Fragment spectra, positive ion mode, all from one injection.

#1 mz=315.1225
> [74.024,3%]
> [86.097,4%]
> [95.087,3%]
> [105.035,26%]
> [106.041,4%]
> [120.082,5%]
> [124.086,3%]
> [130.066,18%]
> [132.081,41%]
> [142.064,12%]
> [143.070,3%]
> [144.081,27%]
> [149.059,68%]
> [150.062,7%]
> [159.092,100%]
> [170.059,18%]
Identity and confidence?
Ion formula C18H19O5+; adduct and structure open. A better scan would help confirm this. Some main peaks are unassigned, so the spectrum may be mixed. RT = 3.3 min

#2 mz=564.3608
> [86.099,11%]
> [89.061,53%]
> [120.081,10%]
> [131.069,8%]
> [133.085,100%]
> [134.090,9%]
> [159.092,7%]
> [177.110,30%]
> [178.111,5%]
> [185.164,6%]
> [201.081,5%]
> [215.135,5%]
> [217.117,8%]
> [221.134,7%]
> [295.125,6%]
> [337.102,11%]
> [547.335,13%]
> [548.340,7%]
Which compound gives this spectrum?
Likely dodecaethylene glycol, OCCOCCOCCOCCOCCOCCOCCOCCOCCOCCOCCOCCO (C24H50O13, [M+NH4]+). A better scan would help confirm this. RT = 3.3 min.
Ranked candidates for C24H50O13 [M+NH4]+: dodecaethylene glycol, OCCOCCOCCOCCOCCOCCOCCOCCOCCOCCOCCOCCO 0.74 | COC(COCCOCCOCCOCCOCCOCCOCCOCCOCCOCCO)OC 0.07 | OCCOCCOCCOCCOCCOCCCCOCCOCCOCCOCCOCCOO 0.05 | something else 0.14
Annotated peaks: m/z 133.085 C6H13O3+ | m/z 547.335 C24H51O13+ (loss of NH3)

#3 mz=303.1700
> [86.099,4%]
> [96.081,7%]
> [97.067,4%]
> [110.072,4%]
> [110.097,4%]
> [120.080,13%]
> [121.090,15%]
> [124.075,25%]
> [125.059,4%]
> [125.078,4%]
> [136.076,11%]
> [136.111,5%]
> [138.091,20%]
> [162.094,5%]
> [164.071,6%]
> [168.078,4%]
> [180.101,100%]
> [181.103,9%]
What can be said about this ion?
Tentative composition C17H23N2O3+. RT = 3.5 min

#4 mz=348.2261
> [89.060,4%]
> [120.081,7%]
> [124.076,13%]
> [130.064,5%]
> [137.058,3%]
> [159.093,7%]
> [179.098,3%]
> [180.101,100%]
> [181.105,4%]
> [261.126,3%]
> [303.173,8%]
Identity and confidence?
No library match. Candidate ion formulas, none certain: C19H30N3O3+ 0.25. Fragments with one fitting formula: 130.064 C9H8N+, 124.076 C7H10NO+, 120.081 C8H10N+. RT = 3.5 min

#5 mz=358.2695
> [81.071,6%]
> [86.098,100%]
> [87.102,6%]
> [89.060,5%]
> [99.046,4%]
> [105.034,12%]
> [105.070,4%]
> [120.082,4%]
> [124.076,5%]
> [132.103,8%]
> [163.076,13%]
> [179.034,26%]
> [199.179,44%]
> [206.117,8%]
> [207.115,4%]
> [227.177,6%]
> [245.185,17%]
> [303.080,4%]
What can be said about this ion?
Likely formula C18H35N3O4 ([M+H]+, ion C18H36N3O4+). A better scan would help confirm this. RT = 3.6 min.
Ranked candidates for C18H35N3O4 [M+H]+: Leu-leu-leu, CC(C)CC(N)C(=O)NC(CC(C)C)C(=O)NC(CC(C)C)C(=O)O 0.10 | Leu-Leu-Ile, CCC(C)C(NC(=O)C(CC(C)C)NC(=O)C(N)CC(C)C)C(=O)O 0.03 | Ile-Ile-Ile, CCC(C)C(N)C(=O)NC(C(=O)NC(C(=O)O)C(C)CC)C(C)CC 0.03 | something else 0.84
Annotated peaks: m/z 105.034 C7H5O+ | m/z 105.070 C8H9+ | m/z 124.076 C7H10NO+ | m/z 163.076 C10H11O2+ | m/z 179.034 C9H7O4+ | m/z 199.179 C11H23N2O+ | m/z 245.185 C12H25N2O3+

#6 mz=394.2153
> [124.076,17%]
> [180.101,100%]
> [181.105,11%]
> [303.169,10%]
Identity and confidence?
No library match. Candidate ion formulas, none certain: C20H32N3O3S+ 0.45. Fragments with one fitting formula: 124.076 C7H10NO+. RT = 3.6 min

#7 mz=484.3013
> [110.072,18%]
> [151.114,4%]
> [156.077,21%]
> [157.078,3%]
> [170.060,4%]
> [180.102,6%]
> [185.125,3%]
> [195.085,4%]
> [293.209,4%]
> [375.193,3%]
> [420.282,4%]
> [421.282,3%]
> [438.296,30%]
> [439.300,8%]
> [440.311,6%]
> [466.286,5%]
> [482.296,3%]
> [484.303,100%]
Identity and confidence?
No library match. No formula scored well. Precursor loses CO2 to 440.311, CH2O2 to 438.296. RT = 3.8 min

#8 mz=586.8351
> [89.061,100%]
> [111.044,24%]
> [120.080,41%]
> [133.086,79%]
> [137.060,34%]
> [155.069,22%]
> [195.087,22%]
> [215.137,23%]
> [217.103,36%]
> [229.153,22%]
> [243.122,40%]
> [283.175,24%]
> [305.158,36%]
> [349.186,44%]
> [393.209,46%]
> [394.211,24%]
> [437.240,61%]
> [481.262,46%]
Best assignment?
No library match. No formula scored well. Fragments with one fitting formula: 133.086 C6H13O3+, 120.080 C8H10N+. RT = 3.8 min

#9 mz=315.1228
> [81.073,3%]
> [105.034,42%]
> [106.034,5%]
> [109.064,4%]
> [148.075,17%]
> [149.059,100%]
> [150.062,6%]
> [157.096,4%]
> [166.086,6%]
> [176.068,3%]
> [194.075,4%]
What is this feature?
Likely Diethylene glycol dibenzoate, O=C(OCCOCCOC(=O)c1ccccc1)c1ccccc1 (C18H18O5, [M+H]+). RT = 3.8 min.
Ranked candidates for C18H18O5 [M+H]+: Diethylene glycol dibenzoate, O=C(OCCOCCOC(=O)c1ccccc1)c1ccccc1 0.82 | something else 0.18
Annotated peaks: m/z 105.034 C7H5O+ benzoyl | m/z 109.064 C7H9O+ | m/z 149.059 C9H9O2+

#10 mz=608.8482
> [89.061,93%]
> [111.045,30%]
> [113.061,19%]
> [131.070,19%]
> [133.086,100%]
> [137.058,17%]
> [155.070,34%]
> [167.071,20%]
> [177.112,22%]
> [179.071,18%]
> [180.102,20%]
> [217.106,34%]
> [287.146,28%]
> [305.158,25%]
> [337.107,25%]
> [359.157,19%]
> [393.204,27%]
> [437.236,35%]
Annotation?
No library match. No formula scored well. Fragments with one fitting formula: 133.086 C6H13O3+, 131.070 C6H11O3+. RT = 3.9 min

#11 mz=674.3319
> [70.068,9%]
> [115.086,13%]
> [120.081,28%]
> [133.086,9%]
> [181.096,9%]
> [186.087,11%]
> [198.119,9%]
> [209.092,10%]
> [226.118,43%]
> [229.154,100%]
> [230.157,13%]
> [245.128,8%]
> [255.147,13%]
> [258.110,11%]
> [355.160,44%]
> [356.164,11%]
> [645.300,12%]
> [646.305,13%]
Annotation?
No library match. No formula scored well. Fragments with one fitting formula: 133.086 C6H13O3+, 120.081 C8H10N+, 115.086 C5H11N2O+. RT = 3.9 min

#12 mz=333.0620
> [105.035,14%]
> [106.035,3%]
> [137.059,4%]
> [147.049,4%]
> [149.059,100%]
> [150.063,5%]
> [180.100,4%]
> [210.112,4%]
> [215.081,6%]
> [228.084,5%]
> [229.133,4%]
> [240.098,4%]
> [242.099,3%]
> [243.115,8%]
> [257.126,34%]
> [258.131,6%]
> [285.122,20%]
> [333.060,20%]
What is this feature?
Likely Sulfadimethoxine, COc1cc(NS(=O)(=O)c2ccc(N)cc2)nc(OC)n1 (C12H14N4O4S, [M+Na]+). Class: Benzene and substituted derivatives. This ion alone may not settle the call. RT = 3.9 min.
Annotated peaks: m/z 137.059 C8H9O2+ | m/z 149.059 C9H9O2+ | m/z 240.098 C10H14N3O4+ (loss of C2NNaS) | m/z 333.060 C12H14N4NaO4S+ precursor

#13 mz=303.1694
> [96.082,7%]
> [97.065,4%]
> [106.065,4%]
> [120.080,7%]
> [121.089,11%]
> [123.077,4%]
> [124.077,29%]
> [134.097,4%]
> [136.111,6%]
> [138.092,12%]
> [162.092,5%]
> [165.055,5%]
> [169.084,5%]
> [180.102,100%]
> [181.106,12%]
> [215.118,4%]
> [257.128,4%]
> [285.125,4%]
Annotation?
Tentative composition C17H23N2O3+. RT = 3.9 min.
Annotated peaks: m/z 96.082 C6H10N+ | m/z 120.080 C8H10N+ | m/z 121.089 C8H11N+• | m/z 134.097 C9H12N+ | m/z 136.111 C9H14N+ | m/z 138.092 C8H12NO+ | m/z 162.092 C10H12NO+ | m/z 165.055 C9H9O3+ | m/z 180.102 C10H14NO2+ | m/z 215.118 C13H15N2O+ (loss of C4H8O2) | m/z 257.128 C15H17N2O2+ (loss of C2H6O)

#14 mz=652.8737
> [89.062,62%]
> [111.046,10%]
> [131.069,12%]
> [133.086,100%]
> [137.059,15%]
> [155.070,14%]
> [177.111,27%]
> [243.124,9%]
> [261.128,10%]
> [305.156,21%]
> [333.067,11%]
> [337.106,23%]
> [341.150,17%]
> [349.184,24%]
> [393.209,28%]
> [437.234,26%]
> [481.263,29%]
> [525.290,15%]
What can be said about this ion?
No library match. No formula scored well. Fragments with one fitting formula: 155.070 C8H11O3+, 133.086 C6H13O3+. RT = 3.9 min

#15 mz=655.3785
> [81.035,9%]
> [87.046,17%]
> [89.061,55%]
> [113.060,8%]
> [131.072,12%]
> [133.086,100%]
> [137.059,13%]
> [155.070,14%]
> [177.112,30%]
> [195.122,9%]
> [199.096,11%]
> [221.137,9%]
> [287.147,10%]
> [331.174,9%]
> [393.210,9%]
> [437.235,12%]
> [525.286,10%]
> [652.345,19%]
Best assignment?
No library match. No formula scored well. Fragments with one fitting formula: 133.086 C6H13O3+, 113.060 C6H9O2+. RT = 4.0 min

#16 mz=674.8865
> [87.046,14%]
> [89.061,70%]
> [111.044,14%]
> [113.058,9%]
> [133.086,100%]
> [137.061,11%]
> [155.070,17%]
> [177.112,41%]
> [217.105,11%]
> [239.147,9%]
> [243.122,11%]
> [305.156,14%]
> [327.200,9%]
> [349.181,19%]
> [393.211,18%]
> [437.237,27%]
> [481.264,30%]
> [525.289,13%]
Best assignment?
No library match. No formula scored well. Fragments with one fitting formula: 133.086 C6H13O3+, 111.044 C6H7O2+. RT = 4.0 min

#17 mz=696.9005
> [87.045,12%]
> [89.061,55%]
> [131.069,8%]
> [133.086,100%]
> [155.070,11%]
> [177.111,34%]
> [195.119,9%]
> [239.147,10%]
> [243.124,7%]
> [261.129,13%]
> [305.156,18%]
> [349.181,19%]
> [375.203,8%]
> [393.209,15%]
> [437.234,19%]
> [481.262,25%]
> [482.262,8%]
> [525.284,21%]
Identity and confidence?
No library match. No formula scored well. Fragments with one fitting formula: 133.086 C6H13O3+, 87.045 C4H7O2+. RT = 4.0 min

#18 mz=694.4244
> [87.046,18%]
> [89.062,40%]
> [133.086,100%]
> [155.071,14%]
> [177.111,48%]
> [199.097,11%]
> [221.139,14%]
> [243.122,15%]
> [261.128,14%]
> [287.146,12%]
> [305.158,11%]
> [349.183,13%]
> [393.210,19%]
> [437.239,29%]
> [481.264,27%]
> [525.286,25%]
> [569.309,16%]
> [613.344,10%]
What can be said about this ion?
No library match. No formula scored well. Fragments with one fitting formula: 133.086 C6H13O3+. RT = 4.0 min

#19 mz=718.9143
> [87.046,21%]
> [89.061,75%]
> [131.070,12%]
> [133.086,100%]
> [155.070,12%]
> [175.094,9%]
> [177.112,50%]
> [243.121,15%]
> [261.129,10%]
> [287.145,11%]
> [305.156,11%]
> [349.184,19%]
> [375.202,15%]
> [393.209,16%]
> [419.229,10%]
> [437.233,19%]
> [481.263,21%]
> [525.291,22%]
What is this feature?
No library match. No formula scored well. Fragments with one fitting formula: 155.070 C8H11O3+, 133.086 C6H13O3+, 131.070 C6H11O3+. RT = 4.0 min

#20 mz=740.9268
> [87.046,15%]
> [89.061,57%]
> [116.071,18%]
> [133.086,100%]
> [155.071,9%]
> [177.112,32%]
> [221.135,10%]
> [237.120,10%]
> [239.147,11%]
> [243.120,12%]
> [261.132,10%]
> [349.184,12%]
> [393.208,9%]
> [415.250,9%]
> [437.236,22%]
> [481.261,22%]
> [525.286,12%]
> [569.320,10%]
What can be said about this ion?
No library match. No formula scored well. Fragments with one fitting formula: 155.071 C8H11O3+, 116.071 C5H10NO2+. RT = 4.1 min

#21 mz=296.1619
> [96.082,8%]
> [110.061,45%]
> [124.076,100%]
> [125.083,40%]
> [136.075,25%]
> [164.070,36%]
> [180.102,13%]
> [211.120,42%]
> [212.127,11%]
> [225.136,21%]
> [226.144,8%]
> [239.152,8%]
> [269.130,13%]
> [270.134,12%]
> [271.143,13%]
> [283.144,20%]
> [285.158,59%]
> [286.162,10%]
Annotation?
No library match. No formula scored well. Fragments with one fitting formula: 124.076 C7H10NO+, 110.061 C6H8NO+, 96.082 C6H10N+. RT = 4.1 min

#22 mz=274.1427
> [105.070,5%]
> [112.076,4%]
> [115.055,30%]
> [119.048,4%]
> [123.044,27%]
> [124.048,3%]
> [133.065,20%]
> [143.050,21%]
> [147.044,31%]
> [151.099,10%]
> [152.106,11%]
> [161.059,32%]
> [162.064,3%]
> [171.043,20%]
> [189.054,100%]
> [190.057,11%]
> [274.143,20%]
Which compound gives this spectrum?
[M+H]+ of C16H19NO3; best candidate, uncertain: O=C(C=CC=Cc1ccc(O)c(O)c1)N1CCCCC1. RT = 4.4 min.
Ranked candidates for C16H19NO3 [M+H]+: O=C(C=CC=Cc1ccc(O)c(O)c1)N1CCCCC1 0.65 | O=C(C=CC=Cc1cccc(O)c1O)N1CCCCC1 (in silico) 0.03 | something else 0.32
Annotated peaks: m/z 105.070 C8H9+ | m/z 115.055 C9H7+ | m/z 123.044 C7H7O2+ | m/z 133.065 C9H9O+ | m/z 143.050 C10H7O+ | m/z 147.044 C9H7O2+ | m/z 152.106 C9H14NO+ | m/z 161.059 C10H9O2+ | m/z 171.043 C11H7O2+ | m/z 189.054 C11H9O3+ (loss of C5H11N) | m/z 274.143 C16H20NO3+ precursor

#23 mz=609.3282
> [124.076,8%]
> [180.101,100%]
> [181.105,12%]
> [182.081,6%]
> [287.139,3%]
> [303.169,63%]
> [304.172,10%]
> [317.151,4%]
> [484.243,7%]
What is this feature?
Likely formula C33H44N4O7 ([M+H]+, ion C33H45N4O7+). Class: Tetrapyrroles and derivatives. RT = 4.5 min.
Ranked candidates for C33H44N4O7 [M+H]+: CCC1=C(C)C(Cc2[nH]c(Cc3[nH]c(CC4NC(=O)C(C)=C4CCO)c(C)c3CCC(=O)O)c(CCC(=O)O)c2C)NC1=O 0.30 | CC=C1C(=O)NC(Cc2[nH]c(Cc3[nH]c(=CC4NC(=O)C(C)C4CC)c(=CO)c3CCC(=O)O)c(CCC(=O)O)c2C)C1C 0.04 | CCC1C(=O)NC(Cc2[nH]c(Cc3[nH]c(C=C4NC(=O)C(C)C4CC)c(C)c3CCC(=O)O)c(CCC(=O)O)c2C)C1=CO 0.04 | something else 0.62
Annotated peaks: m/z 124.076 C7H10NO+ | m/z 180.101 C10H14NO2+ | m/z 182.081 C9H12NO3+ | m/z 303.169 C17H23N2O3+ | m/z 484.243 C26H34N3O6+

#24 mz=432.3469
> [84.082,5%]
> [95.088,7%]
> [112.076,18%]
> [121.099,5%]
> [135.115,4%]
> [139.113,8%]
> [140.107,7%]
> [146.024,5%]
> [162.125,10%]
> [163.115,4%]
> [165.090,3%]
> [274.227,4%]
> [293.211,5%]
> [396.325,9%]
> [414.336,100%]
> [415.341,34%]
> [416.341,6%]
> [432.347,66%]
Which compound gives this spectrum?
Ion formula C27H46NO3+; adduct and structure open. A better scan would help confirm this. RT = 4.6 min.
Annotated peaks: m/z 112.076 C6H10NO+ | m/z 140.107 C8H14NO+ | m/z 293.211 C18H29O3+ | m/z 396.325 C27H42NO+ (loss of 2 H2O) | m/z 414.336 C27H44NO2+ (loss of H2O) | m/z 432.347 C27H46NO3+ precursor

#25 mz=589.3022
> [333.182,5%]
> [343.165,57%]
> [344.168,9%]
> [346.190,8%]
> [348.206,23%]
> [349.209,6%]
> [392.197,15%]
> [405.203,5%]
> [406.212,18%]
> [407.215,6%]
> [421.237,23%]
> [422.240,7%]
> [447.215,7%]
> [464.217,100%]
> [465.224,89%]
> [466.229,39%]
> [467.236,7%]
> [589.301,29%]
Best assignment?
Likely formula C33H40N4O6 ([M+H]+, ion C33H41N4O6+). Class: Tetrapyrroles and derivatives. RT = 4.7 min.
Ranked candidates for C33H40N4O6 [M+H]+: CC=C1C(=CC2=NC(=Cc3[nH]c(CC4NC(=O)C(CC)=C4C)c(C)c3CCC(=O)O)C(CCC(=O)O)=C2C)NC(=O)C1C (in silico) 0.13 | something else 0.87
Annotated peaks: m/z 333.182 C18H25N2O4+ | m/z 343.165 C19H23N2O4+ | m/z 346.190 C22H24N3O+ | m/z 348.206 C22H26N3O+ | m/z 392.197 C23H26N3O3+ | m/z 406.212 C24H28N3O3+ | m/z 447.215 C28H31O5+ | m/z 464.217 C26H30N3O5+ | m/z 465.224 C28H33O6+ | m/z 589.301 C33H41N4O6+ precursor

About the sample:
Organism: Homo sapiens
Mass spectrometer: maXis
Preparation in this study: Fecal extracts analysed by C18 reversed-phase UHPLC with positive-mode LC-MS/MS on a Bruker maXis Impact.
This injection: material: feces; treatment: baseline before ketone supplementation; time: baseline; method: C18 RP-UHPLC, positive mode, Bruker maXis Impact
Study: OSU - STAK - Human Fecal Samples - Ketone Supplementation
